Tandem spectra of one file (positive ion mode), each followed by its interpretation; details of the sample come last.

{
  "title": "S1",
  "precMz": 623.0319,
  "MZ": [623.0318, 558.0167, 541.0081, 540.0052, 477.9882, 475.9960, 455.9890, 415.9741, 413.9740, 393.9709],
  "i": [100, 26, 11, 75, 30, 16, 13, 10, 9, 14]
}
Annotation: Ranked ion formulas (unconfirmed): C21H19O22+ (score 0.08, explains 100%). Retention 2.8 min.

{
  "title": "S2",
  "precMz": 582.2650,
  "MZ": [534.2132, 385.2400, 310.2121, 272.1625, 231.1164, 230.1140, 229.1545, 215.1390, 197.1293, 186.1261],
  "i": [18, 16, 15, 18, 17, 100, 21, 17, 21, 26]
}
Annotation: Unknown. Retention 3.4 min.

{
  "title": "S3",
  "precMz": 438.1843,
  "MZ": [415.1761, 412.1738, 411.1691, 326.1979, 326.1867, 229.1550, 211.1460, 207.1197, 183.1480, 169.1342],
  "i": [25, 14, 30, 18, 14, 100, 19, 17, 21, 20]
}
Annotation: Not annotated. Retention 3.7 min.

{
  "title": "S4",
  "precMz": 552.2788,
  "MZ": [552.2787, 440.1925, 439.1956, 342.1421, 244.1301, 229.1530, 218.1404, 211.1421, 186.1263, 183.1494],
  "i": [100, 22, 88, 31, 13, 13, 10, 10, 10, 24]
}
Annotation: [M+Na]+ of C27H39N5O6; a weak lead is CCC(C)C(NC(=O)C1CCCN1C(=O)C(Cc1ccccc1)NC(=O)C1CCCN1C(=O)CN)C(=O)O or something close to it. This scan alone may not settle the call. (p = 0.50). Retention 3.8 min.
Annotated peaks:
  183.1494 = C10H19N2O+
  552.2787 = C27H39N5NaO6+ (precursor)
Structure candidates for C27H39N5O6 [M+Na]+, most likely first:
  CCC(C)C(NC(=O)C1CCCN1C(=O)C(Cc1ccccc1)NC(=O)C1CCCN1C(=O)CN)C(=O)O 35%
  CC(C)CC(NC(=O)C1CCCN1C(=O)C(Cc1ccccc1)NC(=O)C1CCCN1C(=O)CN)C(=O)O 8%
  none of these 57%

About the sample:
Instrument: maXis
Sample: time: 3 h; setting: bioreactor; treatment: Leucochoic acid
Study: Bile Acid Bioreactor Samples
Keywords: Bile Acids
